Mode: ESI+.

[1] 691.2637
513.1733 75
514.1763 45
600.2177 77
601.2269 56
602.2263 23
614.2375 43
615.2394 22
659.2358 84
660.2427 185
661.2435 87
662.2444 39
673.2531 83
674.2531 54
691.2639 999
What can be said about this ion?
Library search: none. No formula scored well. Mass differences fit H2O to 673.2531, CH4O to 659.2358. Elutes at 174 s.

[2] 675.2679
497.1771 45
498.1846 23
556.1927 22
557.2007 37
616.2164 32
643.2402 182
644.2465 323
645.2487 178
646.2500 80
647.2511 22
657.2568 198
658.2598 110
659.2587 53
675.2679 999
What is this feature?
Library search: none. No formula scored well. Mass differences fit H2O to 657.2568, CH4O to 643.2402. Elutes at 178 s.

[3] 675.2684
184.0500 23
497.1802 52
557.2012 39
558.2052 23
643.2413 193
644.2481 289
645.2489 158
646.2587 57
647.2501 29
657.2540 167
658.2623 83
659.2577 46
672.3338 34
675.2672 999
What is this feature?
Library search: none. No formula scored well. Mass differences fit CH4O to 643.2413. Elutes at 180 s.

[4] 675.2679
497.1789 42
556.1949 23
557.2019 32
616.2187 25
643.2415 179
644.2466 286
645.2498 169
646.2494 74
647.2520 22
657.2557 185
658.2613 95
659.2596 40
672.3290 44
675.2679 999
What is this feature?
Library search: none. Formula candidates: C35H39N4O10+ (67% of fragment height). Mass differences fit H2O to 657.2557, CH4O to 643.2415. Elutes at 181 s.

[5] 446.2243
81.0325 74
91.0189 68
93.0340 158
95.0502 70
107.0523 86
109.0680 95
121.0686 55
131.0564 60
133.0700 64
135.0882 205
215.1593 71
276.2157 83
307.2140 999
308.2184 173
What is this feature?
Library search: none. No formula scored well. Small ions: 93.0340 C6H5O+. Elutes at 182 s.

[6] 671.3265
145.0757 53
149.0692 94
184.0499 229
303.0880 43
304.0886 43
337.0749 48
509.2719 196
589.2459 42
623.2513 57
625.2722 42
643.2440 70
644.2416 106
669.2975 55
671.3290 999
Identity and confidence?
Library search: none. No formula scored well. Mass differences fit C6H10O5 to 509.2719. Small ions: 145.0757 C9H9N2+. Elutes at 184 s.

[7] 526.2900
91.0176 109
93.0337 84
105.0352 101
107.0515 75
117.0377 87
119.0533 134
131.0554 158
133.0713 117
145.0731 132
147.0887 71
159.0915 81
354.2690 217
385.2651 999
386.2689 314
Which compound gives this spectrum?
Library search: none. No formula scored well. Small ions: 159.0915 C10H11N2+, 93.0337 C6H5O+. Elutes at 198 s.

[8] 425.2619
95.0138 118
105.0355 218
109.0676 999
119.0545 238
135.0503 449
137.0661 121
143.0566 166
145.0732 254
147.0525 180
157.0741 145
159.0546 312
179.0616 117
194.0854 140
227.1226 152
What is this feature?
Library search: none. No formula scored well. Elutes at 205 s.

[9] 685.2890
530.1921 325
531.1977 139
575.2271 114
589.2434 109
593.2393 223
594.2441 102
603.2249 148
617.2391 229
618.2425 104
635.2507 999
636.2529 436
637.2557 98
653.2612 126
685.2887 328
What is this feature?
Likely formula C37H40N4O9 ([M+H]+, ion C37H41N4O9+). Confidence 0.77. Elutes at 219 s.
Assigned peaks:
- 530.1921 C29H28N3O7+ loss of C8H13NO2
- 593.2393 C34H33N4O6+ loss of C3H8O3
- 603.2249 C35H31N4O6+ loss of C2H10O3
- 617.2391 C36H33N4O6+ loss of CH8O3
- 635.2507 C36H35N4O7+ loss of CH6O2
- 653.2612 C36H37N4O8+ loss of CH4O
- 685.2887 C37H41N4O9+ precursor

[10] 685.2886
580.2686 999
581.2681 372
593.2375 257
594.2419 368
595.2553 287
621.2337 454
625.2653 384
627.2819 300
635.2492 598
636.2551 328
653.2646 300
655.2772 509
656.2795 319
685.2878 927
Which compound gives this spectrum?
Likely formula C37H40N4O9 ([M+H]+, ion C37H41N4O9+). Confidence 0.76. Elutes at 222 s.
Assigned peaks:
- 580.2686 C36H38NO6+ loss of CH3N3O3
- 595.2553 C34H35N4O6+ loss of C3H6O3
- 621.2337 C35H33N4O7+ loss of C2H8O2
- 625.2653 C35H37N4O7+ loss of C2H4O2
- 627.2819 C35H39N4O7+ loss of C2H2O2
- 635.2492 C36H35N4O7+ loss of CH6O2
- 655.2772 C36H39N4O8+ loss of CH2O
- 685.2878 C37H41N4O9+ precursor

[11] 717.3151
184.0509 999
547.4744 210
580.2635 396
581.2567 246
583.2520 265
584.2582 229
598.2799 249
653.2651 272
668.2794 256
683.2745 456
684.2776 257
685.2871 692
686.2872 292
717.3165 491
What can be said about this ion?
Ion formula probably C38H45N4O10+. Class: Tetrapyrroles and derivatives. Confidence 0.58. Elutes at 223 s.
Assigned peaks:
- 580.2635 C31H38N3O8+ loss of C7H7NO2
- 581.2567 C37H33N4O3+ loss of CH12O7
- 584.2582 C30H38N3O9+ loss of C8H7NO
- 598.2799 C36H40NO7+ loss of C2H5N3O3
- 684.2776 C37H40N4O9+•
- 685.2871 C37H41N4O9+ loss of CH4O
- 717.3165 C38H45N4O10+ precursor
Structure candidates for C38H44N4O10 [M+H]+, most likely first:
- COC(=O)CCc1c(CC(=O)OC)c2cc3nc(cc4nc(cc5[nH]c(cc1[nH]2)c(CCC(=O)OC)c5CC(=O)OC)C(C)(O)C4(C)O)C(C)=C3C (0.20)
- COC(=O)CCc1c(CC(=O)OC)c2cc3nc(cc4[nH]c(cc5nc(cc1[nH]2)C(O)(CCC(=O)OC)C5(O)CC(=O)OC)c(C)c4C)C(C)=C3C (0.14)
- something else (0.66)

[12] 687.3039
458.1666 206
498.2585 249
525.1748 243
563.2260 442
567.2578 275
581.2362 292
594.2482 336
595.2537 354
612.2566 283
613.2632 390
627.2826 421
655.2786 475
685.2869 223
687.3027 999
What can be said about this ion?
Ion formula probably C37H43N4O9+. Class: Tetrapyrroles and derivatives. Confidence 0.58. Elutes at 224 s.
Assigned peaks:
- 498.2585 C27H36N3O6+ loss of C10H7NO3
- 525.1748 C26H27N3O9+•
- 567.2578 C32H39O9+ loss of C5H4N4
- 581.2362 C30H35N3O9+•
- 594.2482 C36H36NO7+ loss of CH7N3O2
- 595.2537 C34H35N4O6+ loss of C3H8O3
- 612.2566 C34H36N4O7+•
- 687.3027 C37H43N4O9+ precursor

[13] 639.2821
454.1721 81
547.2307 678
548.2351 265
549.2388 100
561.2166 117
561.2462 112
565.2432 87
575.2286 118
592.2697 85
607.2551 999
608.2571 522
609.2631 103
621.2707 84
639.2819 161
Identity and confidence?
Likely formula C36H38N4O7 ([M+H]+, ion C36H39N4O7+). Class: Tetrapyrroles and derivatives. Confidence 0.75. Elutes at 224 s.
Assigned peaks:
- 547.2307 C30H33N3O7+•
- 561.2166 C35H31NO6+•
- 561.2462 C31H35N3O7+•
- 565.2432 C33H33N4O5+ loss of C3H6O2
- 575.2286 C34H31N4O5+ loss of C2H8O2
- 607.2551 C35H35N4O6+ loss of CH4O
- 621.2707 C36H37N4O6+ loss of H2O
- 639.2819 C36H39N4O7+ precursor
Structure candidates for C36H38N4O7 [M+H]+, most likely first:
- C=CC1=C(C)C(C=C2N=C(C3=c4[nH]c(=Cc5[nH]c(C=O)c(C)c5CC)c(C)c4C(=O)C3C(=O)OC)C(CCC(=O)OC)C2C)=NC1=O (0.19)
- C=Cc1c2[nH]c(c1CO)C=C1NC(=C3c4[nH]c(c(C)c4C(=O)C3C(=O)OC)C=c3[nH]c(c(C=O)c3CC)=C2)C(CCC(=O)OC)C1C (0.07)
- C=Cc1c2[nH]c(c1C)C=C1NC(=C3c4[nH]c(c(CO)c4C(=O)C3C(=O)OC)C=c3[nH]c(c(C=O)c3CC)=C2)C(CCC(=O)OC)C1C (0.05)
- something else (0.69)

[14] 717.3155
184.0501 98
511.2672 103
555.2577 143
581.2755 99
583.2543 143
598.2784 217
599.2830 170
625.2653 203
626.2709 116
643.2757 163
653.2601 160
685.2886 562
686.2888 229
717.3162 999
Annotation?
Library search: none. No formula scored well. Mass differences fit CH4O to 685.2886. Elutes at 227 s.

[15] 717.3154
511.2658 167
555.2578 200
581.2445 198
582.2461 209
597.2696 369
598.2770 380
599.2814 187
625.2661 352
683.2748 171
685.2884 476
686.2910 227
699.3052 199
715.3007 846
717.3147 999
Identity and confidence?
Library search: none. No formula scored well. Mass differences fit H2O to 699.3052, CH4O to 685.2884. Elutes at 229 s.

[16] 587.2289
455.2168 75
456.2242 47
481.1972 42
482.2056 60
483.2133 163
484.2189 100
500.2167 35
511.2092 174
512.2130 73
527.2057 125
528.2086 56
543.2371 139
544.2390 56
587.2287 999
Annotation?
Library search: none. No formula scored well. Mass differences fit CO2 to 543.2371, C2H4O2 to 527.2057. Elutes at 239 s.

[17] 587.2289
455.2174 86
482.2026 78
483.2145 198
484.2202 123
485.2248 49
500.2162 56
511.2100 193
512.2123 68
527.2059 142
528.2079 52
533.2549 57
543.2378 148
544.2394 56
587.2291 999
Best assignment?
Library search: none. No formula scored well. Mass differences fit CO2 to 543.2378, C2H4O2 to 527.2059. Elutes at 239 s.

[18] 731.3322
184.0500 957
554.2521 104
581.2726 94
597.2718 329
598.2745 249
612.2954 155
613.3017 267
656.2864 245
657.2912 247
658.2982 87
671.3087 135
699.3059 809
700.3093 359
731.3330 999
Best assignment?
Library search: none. No formula scored well. Mass differences fit CH4O to 699.3059, C2H4O2 to 671.3087. Elutes at 242 s.

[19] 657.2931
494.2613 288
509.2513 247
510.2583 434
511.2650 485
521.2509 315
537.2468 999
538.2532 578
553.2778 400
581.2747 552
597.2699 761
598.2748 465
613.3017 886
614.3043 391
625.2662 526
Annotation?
Ion formula probably C36H41N4O8+. Another ion of the same compound would help confirm this. Confidence 0.72. Elutes at 244 s.
Assigned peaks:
- 509.2513 C28H35N3O6+•
- 510.2583 C28H36N3O6+ loss of C8H5NO2
- 521.2509 C29H35N3O6+•
- 538.2532 C29H36N3O7+ loss of C7H5NO
- 581.2747 C34H37N4O5+ loss of C2H4O3
- 597.2699 C34H37N4O6+ loss of C2H4O2
- 613.3017 C35H41N4O6+ loss of CO2
- 625.2662 C35H37N4O7+ loss of CH4O

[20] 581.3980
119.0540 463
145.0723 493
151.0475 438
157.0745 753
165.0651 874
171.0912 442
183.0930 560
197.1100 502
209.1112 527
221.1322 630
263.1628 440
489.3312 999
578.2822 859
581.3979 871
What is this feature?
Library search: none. No formula scored well. Small ions: 171.0912 C11H11N2+. Elutes at 245 s.

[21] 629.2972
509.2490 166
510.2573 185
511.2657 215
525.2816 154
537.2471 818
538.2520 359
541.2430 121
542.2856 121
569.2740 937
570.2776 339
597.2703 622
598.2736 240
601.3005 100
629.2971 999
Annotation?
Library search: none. No formula scored well. Mass differences fit CO to 601.3005, CH4O to 597.2703, C2H4O2 to 569.2740. Elutes at 250 s.

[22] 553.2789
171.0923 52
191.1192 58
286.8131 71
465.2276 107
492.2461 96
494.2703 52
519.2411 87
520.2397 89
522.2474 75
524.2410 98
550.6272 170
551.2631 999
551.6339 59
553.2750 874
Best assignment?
The ion is C30H42NaO8+. This scan alone may not settle the call. Elutes at 252 s.

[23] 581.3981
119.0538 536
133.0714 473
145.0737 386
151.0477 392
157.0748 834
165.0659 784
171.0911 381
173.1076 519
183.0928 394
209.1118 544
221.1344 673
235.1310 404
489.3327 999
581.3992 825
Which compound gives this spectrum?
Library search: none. No formula scored well. Small ions: 173.1076 C11H13N2+, 171.0911 C11H11N2+. Elutes at 254 s.

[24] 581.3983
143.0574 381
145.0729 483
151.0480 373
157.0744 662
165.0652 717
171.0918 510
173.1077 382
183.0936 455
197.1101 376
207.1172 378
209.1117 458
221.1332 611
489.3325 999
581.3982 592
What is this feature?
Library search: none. No formula scored well. Small ions: 173.1077 C11H13N2+, 171.0918 C11H11N2+. Elutes at 256 s.

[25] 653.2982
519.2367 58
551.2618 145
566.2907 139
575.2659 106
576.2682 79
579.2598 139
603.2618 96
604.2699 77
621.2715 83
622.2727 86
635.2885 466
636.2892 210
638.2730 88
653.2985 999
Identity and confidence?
Likely formula C37H40N4O7 ([M+H]+, ion C37H41N4O7+). Class: Tetrapyrroles and derivatives. Confidence 0.85. Elutes at 256 s.
Assigned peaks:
- 519.2367 C31H35O7+ loss of C6H6N4
- 551.2618 C30H37N3O7+•
- 566.2907 C36H40NO5+ loss of CHN3O2
- 575.2659 C35H35N4O4+ loss of C2H6O3
- 579.2598 C34H35N4O5+ loss of C3H6O2
- 603.2618 C36H35N4O5+ loss of CH6O2
- 604.2699 C36H36N4O5+•
- 621.2715 C36H37N4O6+ loss of CH4O
- 635.2885 C37H39N4O6+ loss of H2O
- 638.2730 C36H38N4O7+•
- 653.2985 C37H41N4O7+ precursor

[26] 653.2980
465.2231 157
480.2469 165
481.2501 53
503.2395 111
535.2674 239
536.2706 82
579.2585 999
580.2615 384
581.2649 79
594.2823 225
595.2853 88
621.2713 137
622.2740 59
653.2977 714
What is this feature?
Likely formula C37H40N4O7 ([M+H]+, ion C37H41N4O7+). Confidence 0.78. Elutes at 259 s.
Assigned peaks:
- 579.2585 C34H35N4O5+ loss of C3H6O2
- 594.2823 C35H38N4O5+•
- 621.2713 C36H37N4O6+ loss of CH4O
- 653.2977 C37H41N4O7+ precursor
Structure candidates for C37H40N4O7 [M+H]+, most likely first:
- C=Cc1c2[nH]c(c1C)C=C1N=C(C(=C(O)C(=O)OC)C3=NC(=CC4=NC(=C2)C(C)=C4CC)C(C)=C3C(=O)OC)C(CCC(=O)OC)C1C (0.13)
- something else (0.87)

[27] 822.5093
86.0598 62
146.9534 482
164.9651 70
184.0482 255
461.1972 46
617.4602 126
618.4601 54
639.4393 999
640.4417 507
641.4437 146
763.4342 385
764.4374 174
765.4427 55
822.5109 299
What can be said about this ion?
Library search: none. No formula scored well. Mass differences fit C3H9N to 763.4342. Small ions: 86.0598 C4H8NO+. Elutes at 259 s.

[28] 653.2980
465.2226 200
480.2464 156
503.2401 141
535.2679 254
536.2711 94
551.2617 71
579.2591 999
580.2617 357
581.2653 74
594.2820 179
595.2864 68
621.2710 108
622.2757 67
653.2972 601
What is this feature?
Likely formula C37H40N4O7 ([M+H]+, ion C37H41N4O7+). Confidence 0.78. Elutes at 260 s.
Assigned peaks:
- 465.2226 C35H29O+ loss of C2H12N4O6
- 503.2401 C29H33N3O5+•
- 579.2591 C34H35N4O5+ loss of C3H6O2
- 594.2820 C35H38N4O5+•
- 621.2710 C36H37N4O6+ loss of CH4O
- 653.2972 C37H41N4O7+ precursor
Structure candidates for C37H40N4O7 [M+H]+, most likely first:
- C=Cc1c2[nH]c(c1C)C=C1N=C(C(=C(O)C(=O)OC)C3=NC(=CC4=NC(=C2)C(C)=C4CC)C(C)=C3C(=O)OC)C(CCC(=O)OC)C1C (0.13)
- something else (0.87)

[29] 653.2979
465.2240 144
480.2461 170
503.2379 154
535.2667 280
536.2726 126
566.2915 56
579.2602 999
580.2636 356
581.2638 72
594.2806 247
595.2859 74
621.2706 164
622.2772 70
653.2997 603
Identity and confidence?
Likely formula C37H40N4O7 ([M+H]+, ion C37H41N4O7+). Confidence 0.77. Elutes at 263 s.
Assigned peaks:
- 535.2667 C30H37N3O6+•
- 566.2915 C36H40NO5+ loss of CHN3O2
- 579.2602 C34H35N4O5+ loss of C3H6O2
- 621.2706 C36H37N4O6+ loss of CH4O
- 653.2997 C37H41N4O7+ precursor
Structure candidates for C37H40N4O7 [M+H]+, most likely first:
- C=Cc1c2[nH]c(c1C)C=C1N=C(C(=C(O)C(=O)OC)C3=NC(=CC4=NC(=C2)C(C)=C4CC)C(C)=C3C(=O)OC)C(CCC(=O)OC)C1C (0.13)
- something else (0.87)

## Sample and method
Organism or sample type: Pseudo-nitzschia multistriata
MS platform: impact HD
Study design: and exo-metabolomes of different Pseudo-nitzschia multistriata diatom strains were profiled by LC-MS/MS. Cell pellets (endometabolome) and culture medium extracts (exometabolome) from many strains were analysed, together with medium blanks and QC runs.
This injection: material: cells (endometabolome)
Study: Pseudo-nitzschia multistriata
Keywords: Pseudo-nitzschia, Natural Products, Endometabolome, Exometabolome
